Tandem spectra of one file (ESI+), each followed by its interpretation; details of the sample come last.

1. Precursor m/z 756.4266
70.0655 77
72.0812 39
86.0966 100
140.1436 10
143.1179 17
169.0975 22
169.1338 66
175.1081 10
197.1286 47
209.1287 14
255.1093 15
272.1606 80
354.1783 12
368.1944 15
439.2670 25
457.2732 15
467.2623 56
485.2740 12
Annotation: Fragments with one fitting formula: 169.1338 C9H17N2O+, 169.0975 C8H13N2O2+, 143.1179 C7H15N2O+, 140.1436 C9H18N+, 86.0966 C5H12N+, 72.0812 C4H10N+, 70.0655 C4H8N+. Commonly read as 86.0966 (leucine or isoleucine immonium), 70.0655 (proline immonium), though other structures fit. RT 167 s.

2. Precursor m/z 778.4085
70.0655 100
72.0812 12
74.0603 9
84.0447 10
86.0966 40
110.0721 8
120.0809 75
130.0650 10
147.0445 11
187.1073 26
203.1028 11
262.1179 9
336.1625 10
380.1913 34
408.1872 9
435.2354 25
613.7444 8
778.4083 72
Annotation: Ion formula probably C35H56N9O11+. This ion alone may not settle the call. Estimated probability 0.51. RT 167 s.
Peak formulas, by exact mass: 70.0655: C4H8N+; 72.0812: C4H10N+; 74.0603: C3H8NO+; 84.0447: C4H6NO+; 86.0966: C5H12N+; 110.0721: C5H8N3+; 120.0809: C8H10N+; 130.0650: C9H8N+; 147.0445: C9H7O2+; 187.1073: C8H15N2O3+; 203.1028: C8H15N2O4+; 336.1625: C10H22N7O6+; 380.1913: C16H30NO9+; 778.4083: precursor

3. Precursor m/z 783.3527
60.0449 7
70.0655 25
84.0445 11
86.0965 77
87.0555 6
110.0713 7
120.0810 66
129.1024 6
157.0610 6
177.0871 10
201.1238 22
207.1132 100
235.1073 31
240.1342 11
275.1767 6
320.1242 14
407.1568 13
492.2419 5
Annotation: Fragments with one fitting formula: 157.0610 C6H9N2O3+, 120.0810 C8H10N+, 110.0713 C5H8N3+, 87.0555 C3H7N2O+, 86.0965 C5H12N+, 84.0445 C4H6NO+, 70.0655 C4H8N+, 60.0449 C2H6NO+. Commonly read as 120.0810 (phenylalanine immonium), 86.0965 (leucine or isoleucine immonium), 70.0655 (proline immonium), though other structures fit. RT 167 s.

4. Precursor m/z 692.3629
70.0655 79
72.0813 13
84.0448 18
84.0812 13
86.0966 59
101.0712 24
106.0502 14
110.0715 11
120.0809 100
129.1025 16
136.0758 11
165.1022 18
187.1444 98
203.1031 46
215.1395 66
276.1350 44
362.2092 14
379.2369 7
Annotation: Likely formula C32H49N7O10 ([M+H]+, ion C32H50N7O10+). Estimated probability 0.80. RT 169 s.
Chance of each structure for C32H49N7O10 [M+H]+: CC(C)CC(NC(=O)C(N)C(C)O)C(=O)NC(Cc1ccccc1)C(=O)NC(CCC(N)=O)C(=O)N1CCCC1C(=O)NC(CO)C(=O)O (in silico): 8%; CCC(C)C(NC(=O)C(N)C(C)O)C(=O)NC(Cc1ccccc1)C(=O)NC(CCC(N)=O)C(=O)N1CCCC1C(=O)NC(CO)C(=O)O (in silico): 4%; none of these: 88%
Peak formulas, by exact mass: 70.0655: C4H8N+; 72.0813: C4H10N+; 84.0448: C4H6NO+; 84.0812: C5H10N+; 86.0966: C5H12N+; 101.0712: C4H9N2O+; 106.0502: C3H8NO3+; 110.0715: C5H8N3+; 120.0809: C8H10N+; 136.0758: C8H10NO+; 165.1022: C9H13N2O+; 187.1444: C9H19N2O2+; 203.1031: C8H15N2O4+; 215.1395: C10H19N2O3+; 276.1350: C14H18N3O3+

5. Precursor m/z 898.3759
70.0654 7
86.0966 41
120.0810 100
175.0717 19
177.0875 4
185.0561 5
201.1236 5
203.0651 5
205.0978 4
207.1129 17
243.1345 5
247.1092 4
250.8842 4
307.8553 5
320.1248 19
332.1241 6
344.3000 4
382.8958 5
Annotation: Fragments with one fitting formula: 120.0810 C8H10N+, 86.0966 C5H12N+, 70.0654 C4H8N+. Commonly read as 120.0810 (phenylalanine immonium), 86.0966 (leucine or isoleucine immonium), though other structures fit. RT 170 s.

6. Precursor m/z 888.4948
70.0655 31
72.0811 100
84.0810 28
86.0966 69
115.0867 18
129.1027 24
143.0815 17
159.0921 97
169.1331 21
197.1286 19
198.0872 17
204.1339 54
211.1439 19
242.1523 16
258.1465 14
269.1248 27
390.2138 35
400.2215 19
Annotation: Ion formula probably C41H66N11O11+. Estimated probability 0.65. RT 170 s.
Peak formulas, by exact mass: 70.0655: C4H8N+; 72.0811: C4H10N+; 84.0810: C5H10N+; 86.0966: C5H12N+; 115.0867: C5H11N2O+; 143.0815: C6H11N2O2+; 159.0921: C10H11N2+; 169.1331: C9H17N2O+; 197.1286: C10H17N2O2+; 198.0872: C8H12N3O3+; 204.1339: C8H18N3O3+; 211.1439: C11H19N2O2+; 258.1465: C12H16N7+

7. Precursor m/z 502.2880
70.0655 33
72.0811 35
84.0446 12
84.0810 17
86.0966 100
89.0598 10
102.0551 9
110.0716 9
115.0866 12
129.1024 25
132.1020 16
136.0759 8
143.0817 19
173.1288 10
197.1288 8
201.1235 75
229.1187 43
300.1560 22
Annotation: Likely formula C22H39N5O8 ([M+H]+, ion C22H40N5O8+). Estimated probability 0.79. RT 171 s.
Peak formulas, by exact mass: 70.0655: C4H8N+; 72.0811: C4H10N+; 84.0446: C4H6NO+; 84.0810: C5H10N+; 86.0966: C5H12N+; 89.0598: C4H9O2+; 102.0551: C4H8NO2+; 110.0716: C5H8N3+; 115.0866: C5H11N2O+; 132.1020: C6H14NO2+; 136.0759: C8H10NO+; 143.0817: C6H11N2O2+; 173.1288: C8H17N2O2+; 197.1288: C10H17N2O2+; 201.1235: C9H17N2O3+; 229.1187: C10H17N2O4+; 300.1560: C13H22N3O5+

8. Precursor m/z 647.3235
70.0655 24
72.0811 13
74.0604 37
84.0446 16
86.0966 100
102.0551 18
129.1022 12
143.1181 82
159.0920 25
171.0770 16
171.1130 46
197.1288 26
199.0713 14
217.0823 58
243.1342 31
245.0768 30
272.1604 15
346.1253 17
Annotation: Ion formula probably C27H47N6O12+. Estimated probability 0.65. RT 172 s.
Peak formulas, by exact mass: 70.0655: C4H8N+; 72.0811: C4H10N+; 74.0604: C3H8NO+; 84.0446: C4H6NO+; 86.0966: C5H12N+; 102.0551: C4H8NO2+; 143.1181: C7H15N2O+; 159.0920: C10H11N2+; 171.0770: C7H11N2O3+; 171.1130: C8H15N2O2+; 197.1288: C10H17N2O2+; 199.0713: C8H11N2O4+; 217.0823: C8H13N2O5+; 243.1342: C11H19N2O4+; 245.0768: C9H13N2O6+; 272.1604: C12H22N3O4+; 346.1253: C13H20N3O8+

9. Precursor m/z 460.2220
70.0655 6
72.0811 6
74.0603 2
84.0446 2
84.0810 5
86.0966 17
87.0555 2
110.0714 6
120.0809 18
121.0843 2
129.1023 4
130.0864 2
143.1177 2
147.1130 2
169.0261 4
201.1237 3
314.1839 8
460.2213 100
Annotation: Likely formula C25H31N3O4 ([M+Na]+, ion C25H31N3NaO4+). Estimated probability 0.74. RT 172 s.
Chance of each structure for C25H31N3O4 [M+Na]+: Dicoumaroyl Spermidine, O=C(C=Cc1ccc(O)cc1)NCCCCNCCCNC(=O)C=Cc1ccc(O)cc1: 14%; O=C1CC(c2ccc(O)cc2)NCCCN(C(=O)C=Cc2ccc(O)cc2)CCCCN1: 13%; Lunarine, O=C1CCC23C=CC(=O)NCCCCNCCCNC(=O)C=Cc4ccc(c2c4)OC3C1: 8%; none of these: 65%
Peak formulas, by exact mass: 70.0655: C4H8N+; 72.0811: C4H10N+; 74.0603: C3H8NO+; 84.0446: C4H6NO+; 84.0810: C5H10N+; 86.0966: C5H12N+; 87.0555: C3H7N2O+; 110.0714: C5H8N3+; 120.0809: C8H10N+; 130.0864: C6H12NO2+; 143.1177: C7H15N2O+; 147.1130: C6H15N2O2+; 169.0261: C9H6NaO2+; 201.1237: C9H17N2O3+; 314.1839: C16H25N3NaO2+; 460.2213: precursor

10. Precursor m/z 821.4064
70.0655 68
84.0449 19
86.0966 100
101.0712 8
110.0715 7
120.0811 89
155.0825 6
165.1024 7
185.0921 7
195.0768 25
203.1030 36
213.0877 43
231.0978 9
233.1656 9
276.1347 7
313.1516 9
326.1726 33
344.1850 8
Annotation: Likely formula C37H56N8O13 ([M+H]+, ion C37H57N8O13+). Likely class: Polypeptides. Estimated probability 0.82. RT 173 s.
Chance of each structure for C37H56N8O13 [M+H]+: CC(C)CC(NC(=O)C(NC(=O)C(N)CCC(=O)O)C(C)O)C(=O)NC(Cc1ccccc1)C(=O)NC(CCC(N)=O)C(=O)N1CCCC1C(=O)NC(CO)C(=O)O (in silico): 10%; none of these: 90%
Peak formulas, by exact mass: 70.0655: C4H8N+; 84.0449: C4H6NO+; 86.0966: C5H12N+; 101.0712: C4H9N2O+; 110.0715: C5H8N3+; 120.0811: C8H10N+; 155.0825: C7H11N2O2+; 165.1024: C9H13N2O+; 185.0921: C8H13N2O3+; 195.0768: C9H11N2O3+; 203.1030: C8H15N2O4+; 231.0978: C9H15N2O5+; 233.1656: C14H21N2O+; 276.1347: C14H18N3O3+

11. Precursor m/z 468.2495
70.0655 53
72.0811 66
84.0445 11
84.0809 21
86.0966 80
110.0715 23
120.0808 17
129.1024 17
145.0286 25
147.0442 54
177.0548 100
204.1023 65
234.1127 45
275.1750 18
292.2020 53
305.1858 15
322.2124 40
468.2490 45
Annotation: Tentatively COc1cc(C=CC(=O)N(CCCCN)CCCNC(=O)C=Cc2ccc(O)cc2)ccc1O or a related isomer (C26H33N3O5, [M+H]+). Likely class: Cinnamic acids and derivatives. Estimated probability 0.52. RT 176 s.
Chance of each structure for C26H33N3O5 [M+H]+: COc1cc(C=CC(=O)N(CCCCN)CCCNC(=O)C=Cc2ccc(O)cc2)ccc1O: 9%; COc1cc(C=CC(=O)NCCCCNCCCNC(=O)C=Cc2ccc(O)cc2)ccc1O: 7%; COc1cc(C=CC(=O)NCCCN(CCCCN)C(=O)C=Cc2ccc(O)cc2)ccc1O: 6%; COc1cc(C=CC(=O)NCCCNCCCCNC(=O)C=Cc2ccc(O)cc2)ccc1O: 6%; none of these: 72%
Peak formulas, by exact mass: 70.0655: C4H8N+; 72.0811: C4H10N+; 84.0445: C4H6NO+; 84.0809: C5H10N+; 86.0966: C5H12N+; 110.0715: C5H8N3+; 120.0808: C8H10N+; 145.0286: C9H5O2+; 147.0442: C9H7O2+; 177.0548: C10H9O3+; 204.1023: C12H14NO2+; 234.1127: C13H16NO3+; 275.1750: C16H23N2O2+; 292.2020: C16H26N3O2+; 305.1858: C17H25N2O3+; 322.2124: C17H28N3O3+; 468.2490: precursor

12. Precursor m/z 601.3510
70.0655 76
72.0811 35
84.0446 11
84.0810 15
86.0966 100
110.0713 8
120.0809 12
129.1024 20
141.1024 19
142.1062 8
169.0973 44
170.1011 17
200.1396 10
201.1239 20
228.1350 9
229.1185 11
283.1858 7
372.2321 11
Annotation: Fragments with one fitting formula: 169.0973 C8H13N2O2+, 141.1024 C7H13N2O+, 120.0809 C8H10N+, 110.0713 C5H8N3+, 86.0966 C5H12N+, 84.0810 C5H10N+, 84.0446 C4H6NO+, 72.0811 C4H10N+, 70.0655 C4H8N+. Commonly read as 86.0966 (leucine or isoleucine immonium), 84.0810 (lysine or pipecolate immonium), 70.0655 (proline immonium), though other structures fit. RT 178 s.

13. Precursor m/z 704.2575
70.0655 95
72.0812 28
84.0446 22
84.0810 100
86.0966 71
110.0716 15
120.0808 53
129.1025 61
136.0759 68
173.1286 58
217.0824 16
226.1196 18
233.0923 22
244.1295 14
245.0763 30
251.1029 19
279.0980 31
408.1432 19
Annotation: Fragments with one fitting formula: 136.0759 C8H10NO+, 120.0808 C8H10N+, 86.0966 C5H12N+, 84.0810 C5H10N+, 84.0446 C4H6NO+, 72.0812 C4H10N+, 70.0655 C4H8N+. Commonly read as 136.0759 (tyrosine immonium), 120.0808 (phenylalanine immonium), 86.0966 (leucine or isoleucine immonium), though other structures fit. Formula candidates: C38H39N3NaO9+ 0.20. RT 178 s.

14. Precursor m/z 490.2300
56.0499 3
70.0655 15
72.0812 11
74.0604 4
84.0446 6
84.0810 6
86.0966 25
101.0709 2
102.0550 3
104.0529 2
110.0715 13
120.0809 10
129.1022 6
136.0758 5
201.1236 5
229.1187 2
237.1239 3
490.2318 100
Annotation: Tentatively COc1cc(C=CC(=O)N(CCCCN)CCCNC(=O)C=Cc2ccc(O)cc2)ccc1O or a related isomer (C26H33N3O5, [M+Na]+). This ion alone may not settle the call. Estimated probability 0.51. RT 180 s.
Peak formulas, by exact mass: 56.0499: C3H6N+; 70.0655: C4H8N+; 72.0812: C4H10N+; 74.0604: C3H8NO+; 84.0446: C4H6NO+; 84.0810: C5H10N+; 86.0966: C5H12N+; 101.0709: C4H9N2O+; 102.0550: C4H8NO2+; 110.0715: C5H8N3+; 120.0809: C8H10N+; 136.0758: C8H10NO+; 201.1236: C9H17N2O3+; 229.1187: C10H17N2O4+; 237.1239: C12H17N2O3+; 490.2318: precursor

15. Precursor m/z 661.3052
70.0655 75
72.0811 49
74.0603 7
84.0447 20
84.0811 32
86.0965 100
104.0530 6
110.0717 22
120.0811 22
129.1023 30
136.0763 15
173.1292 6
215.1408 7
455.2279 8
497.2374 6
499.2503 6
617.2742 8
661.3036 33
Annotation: Likely formula C30H46N4O11 ([M+Na]+, ion C30H46N4NaO11+). A better scan would help confirm this. Estimated probability 0.85. RT 181 s.
Chance of each structure for C30H46N4O11 [M+Na]+: CC(C)CC(NC(=O)C(NCC(=O)C(O)C(O)C(O)CO)C(C)O)C(=O)NC(Cc1ccccc1)C(=O)N1CCCC1C(=O)O (in silico): 8%; CC(C)CC(NC(=O)C1CCCN1C(=O)C(NCC(=O)C(O)C(O)C(O)CO)C(C)O)C(=O)NC(Cc1ccccc1)C(=O)O (in silico): 6%; none of these: 86%
Peak formulas, by exact mass: 70.0655: C4H8N+; 72.0811: C4H10N+; 74.0603: C3H8NO+; 84.0447: C4H6NO+; 84.0811: C5H10N+; 86.0965: C5H12N+; 110.0717: C5H8N3+; 120.0811: C8H10N+; 136.0763: C8H10NO+; 173.1292: C8H17N2O2+; 215.1408: C13H20NaO+; 661.3036: precursor

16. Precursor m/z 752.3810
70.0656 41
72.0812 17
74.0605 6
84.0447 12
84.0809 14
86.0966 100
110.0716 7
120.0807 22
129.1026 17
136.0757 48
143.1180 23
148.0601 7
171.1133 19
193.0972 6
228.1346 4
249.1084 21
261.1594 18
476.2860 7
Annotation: Ion formula probably C32H55N7NaO12+. This ion alone may not settle the call. Estimated probability 0.52. RT 181 s.
Peak formulas, by exact mass: 70.0656: C4H8N+; 72.0812: C4H10N+; 74.0605: C3H8NO+; 84.0447: C4H6NO+; 84.0809: C5H10N+; 86.0966: C5H12N+; 110.0716: C5H8N3+; 120.0807: C8H10N+; 136.0757: C8H10NO+; 143.1180: C7H15N2O+; 171.1133: C8H15N2O2+; 193.0972: C10H13N2O2+; 228.1346: C10H18N3O3+; 261.1594: C15H21N2O2+

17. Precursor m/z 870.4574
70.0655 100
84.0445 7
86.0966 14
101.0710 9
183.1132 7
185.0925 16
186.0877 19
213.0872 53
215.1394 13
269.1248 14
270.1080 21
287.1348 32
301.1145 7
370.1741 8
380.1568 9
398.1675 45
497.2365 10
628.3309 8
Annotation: Likely formula C38H63N9O14 ([M+H]+, ion C38H64N9O14+). Likely class: Polypeptides. Estimated probability 0.75. RT 181 s.
Peak formulas, by exact mass: 70.0655: C4H8N+; 84.0445: C4H6NO+; 86.0966: C5H12N+; 101.0710: C4H9N2O+; 183.1132: C9H15N2O2+; 185.0925: C8H13N2O3+; 186.0877: C7H12N3O3+; 213.0872: C9H13N2O4+; 215.1394: C10H19N2O3+; 270.1080: C11H16N3O5+

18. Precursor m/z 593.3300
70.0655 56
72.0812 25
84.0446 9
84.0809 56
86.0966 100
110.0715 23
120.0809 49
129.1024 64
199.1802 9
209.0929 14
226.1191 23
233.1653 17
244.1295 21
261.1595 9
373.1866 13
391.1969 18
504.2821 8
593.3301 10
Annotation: Ion formula probably C28H45N6O8+. This ion alone may not settle the call. Estimated probability 0.78. RT 182 s.
Peak formulas, by exact mass: 70.0655: C4H8N+; 72.0812: C4H10N+; 84.0446: C4H6NO+; 84.0809: C5H10N+; 86.0966: C5H12N+; 110.0715: C5H8N3+; 120.0809: C8H10N+; 199.1802: C11H23N2O+; 209.0929: C10H13N2O3+; 226.1191: C10H16N3O3+; 233.1653: C14H21N2O+; 244.1295: C10H18N3O4+; 261.1595: C15H21N2O2+; 391.1969: C19H27N4O5+; 504.2821: C25H38N5O6+; 593.3301: precursor

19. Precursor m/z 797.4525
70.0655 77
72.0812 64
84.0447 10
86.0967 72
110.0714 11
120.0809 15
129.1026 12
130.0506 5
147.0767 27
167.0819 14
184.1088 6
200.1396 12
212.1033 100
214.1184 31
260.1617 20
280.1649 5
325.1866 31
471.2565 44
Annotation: Likely formula C35H60N10O11 ([M+H]+, ion C35H61N10O11+). Likely class: Polypeptides. Estimated probability 0.77. RT 182 s.
Peak formulas, by exact mass: 70.0655: C4H8N+; 72.0812: C4H10N+; 84.0447: C4H6NO+; 86.0967: C5H12N+; 110.0714: C5H8N3+; 120.0809: C8H10N+; 130.0506: C5H8NO3+; 147.0767: C5H11N2O3+; 167.0819: C8H11N2O2+; 184.1088: C8H14N3O2+; 200.1396: C9H18N3O2+; 212.1033: C9H14N3O3+; 214.1184: C9H16N3O3+

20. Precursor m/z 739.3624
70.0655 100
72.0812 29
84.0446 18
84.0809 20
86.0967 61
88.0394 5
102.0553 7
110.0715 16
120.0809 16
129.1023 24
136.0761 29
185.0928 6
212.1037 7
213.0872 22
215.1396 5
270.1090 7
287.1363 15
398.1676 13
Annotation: Fragments with one fitting formula: 136.0761 C8H10NO+, 120.0809 C8H10N+, 110.0715 C5H8N3+, 102.0553 C4H8NO2+, 88.0394 C3H6NO2+, 86.0967 C5H12N+, 84.0809 C5H10N+, 84.0446 C4H6NO+, 72.0812 C4H10N+, 70.0655 C4H8N+. Commonly read as 136.0761 (tyrosine immonium), 120.0809 (phenylalanine immonium), 110.0715 (histidine immonium), though other structures fit. RT 183 s.

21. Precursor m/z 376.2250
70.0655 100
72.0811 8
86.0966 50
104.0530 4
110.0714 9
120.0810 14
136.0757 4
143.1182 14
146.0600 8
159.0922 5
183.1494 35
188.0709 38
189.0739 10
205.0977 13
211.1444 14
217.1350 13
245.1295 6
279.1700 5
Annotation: Likely formula C20H29N3O4 ([M+H]+, ion C20H30N3O4+). Estimated probability 0.74. RT 185 s.
Peak formulas, by exact mass: 70.0655: C4H8N+; 72.0811: C4H10N+; 86.0966: C5H12N+; 110.0714: C5H8N3+; 120.0810: C8H10N+; 136.0757: C8H10NO+; 143.1182: C7H15N2O+; 146.0600: C9H8NO+; 159.0922: C10H11N2+; 183.1494: C10H19N2O+; 188.0709: C11H10NO2+; 205.0977: C11H13N2O2+; 211.1444: C11H19N2O2+; 245.1295: C14H17N2O2+; 279.1700: C15H23N2O3+

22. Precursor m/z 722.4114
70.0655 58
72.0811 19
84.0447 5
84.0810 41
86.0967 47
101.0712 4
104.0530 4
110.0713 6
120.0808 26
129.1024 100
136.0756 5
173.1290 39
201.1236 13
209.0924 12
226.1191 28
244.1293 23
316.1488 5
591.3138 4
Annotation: Fragments with one fitting formula: 120.0808 C8H10N+, 110.0713 C5H8N3+, 86.0967 C5H12N+, 84.0810 C5H10N+, 84.0447 C4H6NO+, 72.0811 C4H10N+, 70.0655 C4H8N+. Commonly read as 120.0808 (phenylalanine immonium), 86.0967 (leucine or isoleucine immonium), 84.0810 (lysine or pipecolate immonium), though other structures fit. RT 186 s.

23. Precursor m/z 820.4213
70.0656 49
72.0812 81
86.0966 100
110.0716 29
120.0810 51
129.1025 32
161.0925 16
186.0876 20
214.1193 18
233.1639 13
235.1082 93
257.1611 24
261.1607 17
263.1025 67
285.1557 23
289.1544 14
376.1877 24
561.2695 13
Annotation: Fragments with one fitting formula: 161.0925 C6H13N2O3+, 120.0810 C8H10N+, 86.0966 C5H12N+, 72.0812 C4H10N+, 70.0656 C4H8N+. Commonly read as 120.0810 (phenylalanine immonium), 86.0966 (leucine or isoleucine immonium), 70.0656 (proline immonium), though other structures fit. RT 186 s.

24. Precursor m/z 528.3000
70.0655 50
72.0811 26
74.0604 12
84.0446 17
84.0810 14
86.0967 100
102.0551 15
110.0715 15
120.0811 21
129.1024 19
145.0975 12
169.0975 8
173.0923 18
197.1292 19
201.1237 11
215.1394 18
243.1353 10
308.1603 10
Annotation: Likely formula C24H41N5O8 ([M+H]+, ion C24H42N5O8+). Likely class: Polypeptides. A better scan would help confirm this. Estimated probability 0.81. RT 186 s.
Peak formulas, by exact mass: 70.0655: C4H8N+; 72.0811: C4H10N+; 74.0604: C3H8NO+; 84.0446: C4H6NO+; 84.0810: C5H10N+; 86.0967: C5H12N+; 102.0551: C4H8NO2+; 110.0715: C5H8N3+; 120.0811: C8H10N+; 145.0975: C6H13N2O2+; 169.0975: C8H13N2O2+; 173.0923: C7H13N2O3+; 197.1292: C10H17N2O2+; 201.1237: C9H17N2O3+; 215.1394: C10H19N2O3+; 243.1353: C11H19N2O4+; 308.1603: C15H22N3O4+

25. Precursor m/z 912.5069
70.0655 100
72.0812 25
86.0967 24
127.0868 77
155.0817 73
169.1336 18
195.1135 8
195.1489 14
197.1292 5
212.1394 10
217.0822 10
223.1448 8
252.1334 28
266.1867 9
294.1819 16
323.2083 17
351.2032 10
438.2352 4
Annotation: Fragments with one fitting formula: 155.0817 C7H11N2O2+, 127.0868 C6H11N2O+, 86.0967 C5H12N+, 72.0812 C4H10N+, 70.0655 C4H8N+. Commonly read as 86.0967 (leucine or isoleucine immonium), 70.0655 (proline immonium), though other structures fit. RT 187 s.

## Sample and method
Organism: Mus musculus
Instrument: Q Exactive
Preparation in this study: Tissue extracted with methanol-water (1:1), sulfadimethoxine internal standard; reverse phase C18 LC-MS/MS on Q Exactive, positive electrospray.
Sample metadata: material: ileum; extract: methanol-water (1:1); method: reverse phase C18, positive ESI, Q Exactive
Data set: ABX 3D Mouse Plates 1-16
MassIVE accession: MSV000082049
